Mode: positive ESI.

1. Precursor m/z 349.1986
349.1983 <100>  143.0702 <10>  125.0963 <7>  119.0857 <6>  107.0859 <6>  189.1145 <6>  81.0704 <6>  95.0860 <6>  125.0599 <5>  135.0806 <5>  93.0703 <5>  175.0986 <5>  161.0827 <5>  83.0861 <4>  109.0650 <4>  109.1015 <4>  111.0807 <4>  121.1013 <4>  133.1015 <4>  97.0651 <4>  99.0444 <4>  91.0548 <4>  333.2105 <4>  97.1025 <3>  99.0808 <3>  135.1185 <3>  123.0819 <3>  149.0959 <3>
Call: Fragments with one fitting formula: 135.0806 C9H11O+, 125.0963 C8H13O+, 125.0599 C7H9O2+, 121.1013 C9H13+, 119.0857 C9H11+, 111.0807 C7H11O+, 109.1015 C8H13+, 109.0650 C7H9O+, 107.0859 C8H11+, 99.0808 C6H11O+, 99.0444 C5H7O2+, 97.0651 C6H9O+, 95.0860 C7H11+, 93.0703 C7H9+, 91.0548 C7H7+, 83.0861 C6H11+, 81.0704 C6H9+. Commonly read as 91.0548 (benzyl or tropylium), though other structures fit. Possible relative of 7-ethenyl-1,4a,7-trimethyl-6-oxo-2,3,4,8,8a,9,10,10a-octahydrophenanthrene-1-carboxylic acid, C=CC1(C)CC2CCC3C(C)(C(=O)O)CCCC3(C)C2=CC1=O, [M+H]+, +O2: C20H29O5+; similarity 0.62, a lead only. Elutes at 4.5 min.

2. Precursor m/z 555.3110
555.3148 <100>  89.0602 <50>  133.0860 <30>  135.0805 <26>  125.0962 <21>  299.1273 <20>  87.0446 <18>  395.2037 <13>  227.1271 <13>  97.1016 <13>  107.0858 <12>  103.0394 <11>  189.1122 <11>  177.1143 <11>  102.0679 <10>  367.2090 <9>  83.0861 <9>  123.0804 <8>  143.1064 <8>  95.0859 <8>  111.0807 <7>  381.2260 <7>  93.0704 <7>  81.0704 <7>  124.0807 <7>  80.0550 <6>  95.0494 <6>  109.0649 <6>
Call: Tentative composition C27H48NaO10+. Elutes at 4.5 min.
Peak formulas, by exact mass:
- 81.0704: C6H9+
- 83.0861: C6H11+
- 87.0446: C4H7O2+
- 89.0602: C4H9O2+
- 93.0704: C7H9+
- 95.0494: C6H7O+
- 95.0859: C7H11+
- 97.1016: C7H13+
- 103.0394: C4H7O3+
- 107.0858: C8H11+
- 109.0649: C7H9O+
- 111.0807: C7H11O+
- 123.0804: C8H11O+
- 125.0962: C8H13O+
- 135.0805: C9H11O+
- 143.1064: C8H15O2+
- 189.1122: C9H17O4+
- 227.1271: C12H19O4+
- 299.1273: C18H19O4+
- 367.2090: C18H32NaO6+ (loss of C9H16O4)
- 395.2037: C19H32NaO7+ (loss of C8H16O3)
- 555.3148: precursor

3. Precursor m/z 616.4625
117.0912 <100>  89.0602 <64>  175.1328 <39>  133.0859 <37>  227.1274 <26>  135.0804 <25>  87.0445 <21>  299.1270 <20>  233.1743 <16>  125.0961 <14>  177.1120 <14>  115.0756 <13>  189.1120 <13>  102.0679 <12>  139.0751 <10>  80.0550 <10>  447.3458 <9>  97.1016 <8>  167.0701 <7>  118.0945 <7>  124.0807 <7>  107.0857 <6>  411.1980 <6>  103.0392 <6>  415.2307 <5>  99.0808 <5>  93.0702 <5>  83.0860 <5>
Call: Likely PPG (10), CC(O)COC(C)COC(C)COC(C)COC(C)COC(C)COC(C)COC(C)COC(C)COC(C)CO or a close isomer (C30H62O11, [M+NH4]+). Likely class: Organooxygen compounds. Confidence 0.84. Elutes at 4.5 min.
Ranked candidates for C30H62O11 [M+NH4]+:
- PPG (10), CC(O)COC(C)COC(C)COC(C)COC(C)COC(C)COC(C)COC(C)COC(C)COC(C)CO (44%)
- CC(O)COC(C)COC(C)COC(C)COC(C)COCC(C)OCC(C)OCC(C)OCC(C)OCC(C)O (5%)
- other (51%)
Peak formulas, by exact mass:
- 83.0860: C6H11+
- 87.0445: C4H7O2+
- 89.0602: C4H9O2+
- 93.0702: C7H9+
- 97.1016: C7H13+
- 99.0808: C6H11O+
- 103.0392: C4H7O3+
- 107.0857: C8H11+
- 115.0756: C6H11O2+
- 117.0912: C6H13O2+
- 125.0961: C8H13O+
- 135.0804: C9H11O+
- 139.0751: C8H11O2+
- 167.0701: C9H11O3+
- 175.1328: C9H19O3+
- 177.1120: C8H17O4+
- 189.1120: C9H17O4+
- 227.1274: C12H19O4+
- 233.1743: C12H25O4+

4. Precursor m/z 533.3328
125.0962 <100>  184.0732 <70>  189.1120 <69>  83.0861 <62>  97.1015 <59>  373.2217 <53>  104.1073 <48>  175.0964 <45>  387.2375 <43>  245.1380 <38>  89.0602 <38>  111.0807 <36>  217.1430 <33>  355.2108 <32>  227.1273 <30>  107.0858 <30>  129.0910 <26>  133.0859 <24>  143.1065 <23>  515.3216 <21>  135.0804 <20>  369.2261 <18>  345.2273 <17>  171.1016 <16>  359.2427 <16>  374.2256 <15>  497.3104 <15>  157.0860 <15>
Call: Fragments with one fitting formula: 157.0860 C8H13O3+, 125.0962 C8H13O+, 111.0807 C7H11O+, 107.0858 C8H11+, 104.1073 C5H14NO+, 97.1015 C7H13+, 89.0602 C4H9O2+, 83.0861 C6H11+. Commonly read as 104.1073 (choline), 89.0602 (polyethylene glycol unit), though other structures fit. Formula candidates: C28H45N4O6+ (100% of fragment height). Elutes at 4.5 min.

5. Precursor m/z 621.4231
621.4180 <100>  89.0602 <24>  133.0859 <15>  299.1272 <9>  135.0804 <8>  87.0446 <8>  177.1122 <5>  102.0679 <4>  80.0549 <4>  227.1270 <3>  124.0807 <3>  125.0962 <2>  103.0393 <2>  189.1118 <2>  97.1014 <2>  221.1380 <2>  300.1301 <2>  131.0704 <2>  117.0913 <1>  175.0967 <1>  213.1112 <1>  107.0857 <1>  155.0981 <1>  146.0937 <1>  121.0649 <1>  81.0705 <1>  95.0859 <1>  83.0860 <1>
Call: Fragments with one fitting formula: 131.0704 C6H11O3+, 125.0962 C8H13O+, 117.0913 C6H13O2+, 103.0393 C4H7O3+, 97.1014 C7H13+, 89.0602 C4H9O2+, 87.0446 C4H7O2+. Commonly read as 89.0602 (polyethylene glycol unit), though other structures fit. Formula candidates: C32H61O11+ (85% of fragment height). Elutes at 4.5 min.

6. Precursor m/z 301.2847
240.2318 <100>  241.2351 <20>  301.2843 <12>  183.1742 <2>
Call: Likely lauramidopropyl dimethylamine oxide, CCCCCCCCCCCC(=O)NCCC[N+](C)(C)[O-] or a close isomer (C17H36N2O2, [M+H]+). Likely class: Fatty Acyls. Confidence 0.76. Elutes at 4.5 min.
Ranked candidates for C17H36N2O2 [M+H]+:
- lauramidopropyl dimethylamine oxide, CCCCCCCCCCCC(=O)NCCC[N+](C)(C)[O-] (76%)
- other (24%)
Peak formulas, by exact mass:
- 240.2318: C15H30NO+ (loss of C2H7NO)
- 301.2843: precursor

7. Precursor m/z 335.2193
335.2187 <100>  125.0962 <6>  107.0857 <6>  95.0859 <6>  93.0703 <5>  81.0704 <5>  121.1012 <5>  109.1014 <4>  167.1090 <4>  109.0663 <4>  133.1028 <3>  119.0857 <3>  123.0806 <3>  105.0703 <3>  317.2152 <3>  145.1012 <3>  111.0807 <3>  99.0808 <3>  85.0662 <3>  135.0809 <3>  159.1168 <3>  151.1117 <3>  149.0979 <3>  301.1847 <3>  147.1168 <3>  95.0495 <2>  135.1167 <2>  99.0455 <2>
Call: C18H32NaO4+; most likely C18H32O4 as [M+Na]+. No structure assigned. A better scan would help confirm this. Confidence 0.74. Elutes at 4.5 min.
Peak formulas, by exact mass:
- 81.0704: C6H9+
- 93.0703: C7H9+
- 95.0495: C6H7O+
- 95.0859: C7H11+
- 99.0808: C6H11O+
- 105.0703: C8H9+
- 107.0857: C8H11+
- 109.1014: C8H13+
- 111.0807: C7H11O+
- 119.0857: C9H11+
- 121.1012: C9H13+
- 123.0806: C8H11O+
- 125.0962: C8H13O+
- 135.0809: C9H11O+
- 135.1167: C10H15+
- 145.1012: C11H13+ (loss of C7H19NaO4)
- 147.1168: C11H15+ (loss of C7H17NaO4)
- 151.1117: C10H15O+ (loss of C8H17NaO3)
- 159.1168: C12H15+ (loss of C6H17NaO4)
- 335.2187: precursor

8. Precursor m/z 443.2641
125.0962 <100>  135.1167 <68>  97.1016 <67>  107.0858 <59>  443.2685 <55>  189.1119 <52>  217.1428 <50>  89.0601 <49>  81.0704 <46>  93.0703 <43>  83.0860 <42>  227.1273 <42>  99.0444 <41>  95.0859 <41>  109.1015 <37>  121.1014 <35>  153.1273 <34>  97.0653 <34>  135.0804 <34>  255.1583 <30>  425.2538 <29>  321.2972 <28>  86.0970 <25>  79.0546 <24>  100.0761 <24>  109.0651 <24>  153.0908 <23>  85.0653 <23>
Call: Precursor loses H2O to 425.2538. Fragments with one fitting formula: 135.1167 C10H15+, 125.0962 C8H13O+, 121.1014 C9H13+, 109.1015 C8H13+, 109.0651 C7H9O+, 107.0858 C8H11+, 100.0761 C5H10NO+, 99.0444 C5H7O2+, 97.1016 C7H13+, 97.0653 C6H9O+, 95.0859 C7H11+, 93.0703 C7H9+, 89.0601 C4H9O2+, 86.0970 C5H12N+, 85.0653 C5H9O+, 83.0860 C6H11+, 81.0704 C6H9+, 79.0546 C6H7+. Commonly read as 89.0601 (polyethylene glycol unit), 86.0970 (leucine or isoleucine immonium), though other structures fit. Elutes at 4.5 min.

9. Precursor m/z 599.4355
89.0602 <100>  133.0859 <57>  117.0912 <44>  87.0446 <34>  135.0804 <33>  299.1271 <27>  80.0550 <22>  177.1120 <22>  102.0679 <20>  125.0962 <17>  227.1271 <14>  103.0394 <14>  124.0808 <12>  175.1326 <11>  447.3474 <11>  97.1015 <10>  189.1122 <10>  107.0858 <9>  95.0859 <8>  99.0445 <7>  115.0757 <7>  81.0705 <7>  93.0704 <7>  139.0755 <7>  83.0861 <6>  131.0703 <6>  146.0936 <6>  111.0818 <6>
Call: Tentative composition C30H63O11+. Confidence 0.58. Elutes at 4.6 min.
Peak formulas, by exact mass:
- 81.0705: C6H9+
- 83.0861: C6H11+
- 87.0446: C4H7O2+
- 89.0602: C4H9O2+
- 93.0704: C7H9+
- 95.0859: C7H11+
- 97.1015: C7H13+
- 99.0445: C5H7O2+
- 103.0394: C4H7O3+
- 107.0858: C8H11+
- 115.0757: C6H11O2+
- 117.0912: C6H13O2+
- 125.0962: C8H13O+
- 131.0703: C6H11O3+
- 135.0804: C9H11O+
- 139.0755: C8H11O2+
- 175.1326: C9H19O3+
- 177.1120: C8H17O4+
- 189.1122: C9H17O4+
- 227.1271: C12H19O4+

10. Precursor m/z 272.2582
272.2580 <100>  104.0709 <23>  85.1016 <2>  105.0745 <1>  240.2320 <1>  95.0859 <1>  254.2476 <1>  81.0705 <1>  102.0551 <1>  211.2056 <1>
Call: Likely 2-(Dodecyldimethylammonio)acetate, CCCCCCCCCCCC[N+](C)(C)CC(=O)[O-] or a close isomer (C16H33NO2, [M+H]+). Likely class: Carboxylic acids and derivatives. Confidence 0.78. Elutes at 4.6 min.
Ranked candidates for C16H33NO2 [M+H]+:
- 2-(Dodecyldimethylammonio)acetate, CCCCCCCCCCCC[N+](C)(C)CC(=O)[O-] (78%)
- other (22%)
Peak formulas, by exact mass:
- 85.1016: C6H13+ (loss of C10H21NO2)
- 104.0709: C4H10NO2+ (loss of C12H24)
- 272.2580: precursor

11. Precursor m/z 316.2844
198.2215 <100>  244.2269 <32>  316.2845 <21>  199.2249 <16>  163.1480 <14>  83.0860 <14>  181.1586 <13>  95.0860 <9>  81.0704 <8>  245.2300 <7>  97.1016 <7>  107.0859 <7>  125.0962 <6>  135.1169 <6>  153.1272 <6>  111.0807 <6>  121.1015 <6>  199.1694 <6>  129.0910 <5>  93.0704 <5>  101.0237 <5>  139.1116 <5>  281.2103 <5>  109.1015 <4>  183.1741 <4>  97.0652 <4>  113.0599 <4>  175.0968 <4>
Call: C18H38NO3+; most likely C18H37NO3 as [M+H]+. No structure assigned. Confidence 0.84. Elutes at 4.6 min.
Peak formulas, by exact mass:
- 81.0704: C6H9+
- 83.0860: C6H11+
- 93.0704: C7H9+
- 95.0860: C7H11+
- 97.1016: C7H13+
- 101.0237: C4H5O3+
- 107.0859: C8H11+
- 109.1015: C8H13+
- 111.0807: C7H11O+
- 121.1015: C9H13+ (loss of C9H25NO3)
- 125.0962: C8H13O+ (loss of C10H25NO2)
- 129.0910: C7H13O2+ (loss of C11H25NO)
- 135.1169: C10H15+ (loss of C8H23NO3)
- 139.1116: C9H15O+ (loss of C9H23NO2)
- 153.1272: C10H17O+ (loss of C8H21NO2)
- 163.1480: C12H19+ (loss of C6H19NO3)
- 183.1741: C12H23O+ (loss of C6H15NO2)
- 198.2215: C13H28N+ (loss of C5H10O3)
- 199.1694: C12H23O2+ (loss of C6H15NO)
- 244.2269: C14H30NO2+ (loss of C4H8O)
- 316.2845: precursor

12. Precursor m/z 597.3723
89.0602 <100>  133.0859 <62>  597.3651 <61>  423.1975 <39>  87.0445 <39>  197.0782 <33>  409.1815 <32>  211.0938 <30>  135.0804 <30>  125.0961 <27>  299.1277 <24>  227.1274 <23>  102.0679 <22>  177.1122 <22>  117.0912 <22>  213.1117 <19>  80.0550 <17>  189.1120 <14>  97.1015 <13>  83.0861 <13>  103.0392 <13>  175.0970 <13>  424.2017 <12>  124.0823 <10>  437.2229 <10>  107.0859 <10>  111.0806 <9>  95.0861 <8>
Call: Fragments with one fitting formula: 117.0912 C6H13O2+, 111.0806 C7H11O+, 107.0859 C8H11+, 103.0392 C4H7O3+, 97.1015 C7H13+, 95.0861 C7H11+, 89.0602 C4H9O2+, 87.0445 C4H7O2+, 83.0861 C6H11+. Commonly read as 89.0602 (polyethylene glycol unit), though other structures fit. Elutes at 4.6 min.

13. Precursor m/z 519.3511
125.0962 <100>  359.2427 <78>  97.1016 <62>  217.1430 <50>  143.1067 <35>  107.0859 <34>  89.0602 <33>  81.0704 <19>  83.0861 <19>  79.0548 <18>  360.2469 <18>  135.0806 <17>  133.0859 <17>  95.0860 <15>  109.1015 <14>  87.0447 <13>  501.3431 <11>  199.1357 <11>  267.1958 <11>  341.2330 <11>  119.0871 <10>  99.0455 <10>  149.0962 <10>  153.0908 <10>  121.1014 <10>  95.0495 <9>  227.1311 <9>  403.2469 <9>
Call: Tentative composition C27H51O9+. Elutes at 4.6 min.
Peak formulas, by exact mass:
- 79.0548: C6H7+
- 81.0704: C6H9+
- 83.0861: C6H11+
- 87.0447: C4H7O2+
- 89.0602: C4H9O2+
- 95.0495: C6H7O+
- 95.0860: C7H11+
- 97.1016: C7H13+
- 107.0859: C8H11+
- 109.1015: C8H13+
- 121.1014: C9H13+
- 125.0962: C8H13O+
- 135.0806: C9H11O+
- 143.1067: C8H15O2+
- 149.0962: C10H13O+
- 153.0908: C9H13O2+
- 217.1430: C11H21O4+
- 267.1958: C16H27O3+
- 341.2330: C19H33O5+ (loss of C8H18O4)
- 359.2427: C19H35O6+ (loss of C8H16O3)
- 403.2469: C24H35O5+ (loss of C3H16O4)
- 501.3431: C27H49O8+ (loss of H2O)

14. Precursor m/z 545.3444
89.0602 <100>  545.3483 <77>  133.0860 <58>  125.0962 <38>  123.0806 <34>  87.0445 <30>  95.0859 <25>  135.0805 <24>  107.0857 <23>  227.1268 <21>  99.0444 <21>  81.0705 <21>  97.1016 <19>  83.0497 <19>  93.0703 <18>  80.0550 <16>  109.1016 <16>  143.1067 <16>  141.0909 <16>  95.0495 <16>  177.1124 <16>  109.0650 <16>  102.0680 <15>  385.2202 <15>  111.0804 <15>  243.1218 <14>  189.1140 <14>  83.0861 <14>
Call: C30H50NaO7+; most likely C30H50O7 as [M+Na]+. No structure assigned. A better scan would help confirm this. Confidence 0.89. Elutes at 4.6 min.
Peak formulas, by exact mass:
- 81.0705: C6H9+
- 83.0497: C5H7O+
- 83.0861: C6H11+
- 87.0445: C4H7O2+
- 93.0703: C7H9+
- 95.0495: C6H7O+
- 95.0859: C7H11+
- 97.1016: C7H13+
- 99.0444: C5H7O2+
- 107.0857: C8H11+
- 109.0650: C7H9O+
- 109.1016: C8H13+
- 111.0804: C7H11O+
- 123.0806: C8H11O+
- 125.0962: C8H13O+
- 135.0805: C9H11O+
- 141.0909: C8H13O2+
- 143.1067: C8H15O2+
- 243.1218: C10H20NaO5+
- 385.2202: C18H34NaO7+ (loss of C12H16)
- 545.3483: precursor

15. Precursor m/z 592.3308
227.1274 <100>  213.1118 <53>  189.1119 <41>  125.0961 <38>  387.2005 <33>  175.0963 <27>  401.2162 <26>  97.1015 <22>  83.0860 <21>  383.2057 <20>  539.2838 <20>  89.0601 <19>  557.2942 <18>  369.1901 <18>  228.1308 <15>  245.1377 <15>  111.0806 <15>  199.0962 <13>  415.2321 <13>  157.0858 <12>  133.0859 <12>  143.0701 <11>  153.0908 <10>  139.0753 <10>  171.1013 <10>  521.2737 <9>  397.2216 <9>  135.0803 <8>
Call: Tentative composition C28H50NO12+. Elutes at 4.6 min.
Peak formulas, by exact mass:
- 83.0860: C6H11+
- 89.0601: C4H9O2+
- 97.1015: C7H13+
- 111.0806: C7H11O+
- 125.0961: C8H13O+
- 135.0803: C9H11O+
- 139.0753: C8H11O2+
- 143.0701: C7H11O3+
- 153.0908: C9H13O2+
- 157.0858: C8H13O3+
- 171.1013: C9H15O3+
- 175.0963: C8H15O4+
- 189.1119: C9H17O4+
- 199.0962: C10H15O4+
- 213.1118: C11H17O4+
- 227.1274: C12H19O4+
- 245.1377: C12H21O5+
- 369.1901: C19H29O7+
- 383.2057: C20H31O7+
- 387.2005: C19H31O8+
- 397.2216: C21H33O7+ (loss of C7H17NO5)
- 401.2162: C20H33O8+ (loss of C8H17NO4)
- 415.2321: C21H35O8+ (loss of C7H15NO4)
- 521.2737: C28H41O9+ (loss of H9NO3)
- 539.2838: C28H43O10+ (loss of 2 H2O + NH3)
- 557.2942: C28H45O11+ (loss of H2O + NH3)

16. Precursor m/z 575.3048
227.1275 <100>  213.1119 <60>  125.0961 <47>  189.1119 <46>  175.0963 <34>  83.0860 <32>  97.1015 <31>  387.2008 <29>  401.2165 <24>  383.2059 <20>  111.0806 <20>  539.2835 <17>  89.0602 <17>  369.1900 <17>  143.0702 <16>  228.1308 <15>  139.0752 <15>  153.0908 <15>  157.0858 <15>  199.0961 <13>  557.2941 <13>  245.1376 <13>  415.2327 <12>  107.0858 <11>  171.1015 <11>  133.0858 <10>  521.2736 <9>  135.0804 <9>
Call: Tentative composition C28H47O12+. Elutes at 4.6 min.
Peak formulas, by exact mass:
- 83.0860: C6H11+
- 89.0602: C4H9O2+
- 97.1015: C7H13+
- 107.0858: C8H11+
- 111.0806: C7H11O+
- 125.0961: C8H13O+
- 135.0804: C9H11O+
- 139.0752: C8H11O2+
- 143.0702: C7H11O3+
- 153.0908: C9H13O2+
- 157.0858: C8H13O3+
- 171.1015: C9H15O3+
- 175.0963: C8H15O4+
- 189.1119: C9H17O4+
- 199.0961: C10H15O4+
- 213.1119: C11H17O4+
- 227.1275: C12H19O4+
- 245.1376: C12H21O5+
- 369.1900: C19H29O7+
- 383.2059: C20H31O7+ (loss of C8H16O5)
- 387.2008: C19H31O8+ (loss of C9H16O4)
- 401.2165: C20H33O8+ (loss of C8H14O4)
- 415.2327: C21H35O8+ (loss of C7H12O4)
- 521.2736: C28H41O9+ (loss of 3 H2O)
- 539.2835: C28H43O10+ (loss of 2 H2O)
- 557.2941: C28H45O11+ (loss of H2O)

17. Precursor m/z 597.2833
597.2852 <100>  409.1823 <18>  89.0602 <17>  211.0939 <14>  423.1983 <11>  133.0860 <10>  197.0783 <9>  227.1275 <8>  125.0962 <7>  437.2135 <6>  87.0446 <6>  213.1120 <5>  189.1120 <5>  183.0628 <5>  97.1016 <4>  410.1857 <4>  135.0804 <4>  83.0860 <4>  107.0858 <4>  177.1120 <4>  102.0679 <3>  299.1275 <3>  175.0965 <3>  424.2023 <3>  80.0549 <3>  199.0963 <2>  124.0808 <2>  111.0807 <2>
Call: Fragments with one fitting formula: 125.0962 C8H13O+, 111.0807 C7H11O+, 107.0858 C8H11+, 97.1016 C7H13+, 89.0602 C4H9O2+, 87.0446 C4H7O2+, 83.0860 C6H11+. Commonly read as 89.0602 (polyethylene glycol unit), though other structures fit. Elutes at 4.6 min.

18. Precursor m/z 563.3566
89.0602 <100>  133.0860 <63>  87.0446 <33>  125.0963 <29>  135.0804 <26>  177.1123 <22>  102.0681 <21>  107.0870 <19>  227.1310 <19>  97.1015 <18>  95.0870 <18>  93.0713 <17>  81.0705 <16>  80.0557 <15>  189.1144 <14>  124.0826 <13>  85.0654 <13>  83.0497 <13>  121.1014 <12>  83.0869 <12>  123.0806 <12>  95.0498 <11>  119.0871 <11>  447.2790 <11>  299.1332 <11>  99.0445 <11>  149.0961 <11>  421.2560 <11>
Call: Tentative composition C32H51O8+. A better scan would help confirm this. Confidence 0.81. Elutes at 4.6 min.
Peak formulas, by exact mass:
- 81.0705: C6H9+
- 83.0497: C5H7O+
- 85.0654: C5H9O+
- 87.0446: C4H7O2+
- 95.0498: C6H7O+
- 97.1015: C7H13+
- 99.0445: C5H7O2+
- 121.1014: C9H13+
- 123.0806: C8H11O+
- 125.0963: C8H13O+
- 135.0804: C9H11O+
- 149.0961: C10H13O+

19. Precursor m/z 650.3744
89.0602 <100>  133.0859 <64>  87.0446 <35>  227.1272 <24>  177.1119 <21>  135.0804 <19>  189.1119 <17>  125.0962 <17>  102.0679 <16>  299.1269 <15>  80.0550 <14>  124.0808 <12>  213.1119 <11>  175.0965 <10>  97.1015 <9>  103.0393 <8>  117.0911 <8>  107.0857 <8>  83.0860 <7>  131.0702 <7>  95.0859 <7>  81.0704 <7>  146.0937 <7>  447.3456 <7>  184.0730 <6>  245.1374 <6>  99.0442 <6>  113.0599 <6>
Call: Tentative composition C31H56NO13+. Elutes at 4.6 min.
Peak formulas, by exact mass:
- 81.0704: C6H9+
- 83.0860: C6H11+
- 87.0446: C4H7O2+
- 89.0602: C4H9O2+
- 95.0859: C7H11+
- 97.1015: C7H13+
- 99.0442: C5H7O2+
- 103.0393: C4H7O3+
- 107.0857: C8H11+
- 113.0599: C6H9O2+
- 117.0911: C6H13O2+
- 125.0962: C8H13O+
- 131.0702: C6H11O3+
- 135.0804: C9H11O+
- 175.0965: C8H15O4+
- 177.1119: C8H17O4+
- 189.1119: C9H17O4+
- 213.1119: C11H17O4+
- 227.1272: C12H19O4+
- 299.1269: C18H19O4+
- 447.3456: C28H47O4+

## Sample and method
Listed for the study as a whole: Homo sapiens, environmental samples
MS platform: Orbitrap (Q-Exactive)
Study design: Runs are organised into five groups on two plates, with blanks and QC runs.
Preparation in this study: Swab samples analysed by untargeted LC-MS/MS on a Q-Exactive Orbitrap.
Material: swab
Repository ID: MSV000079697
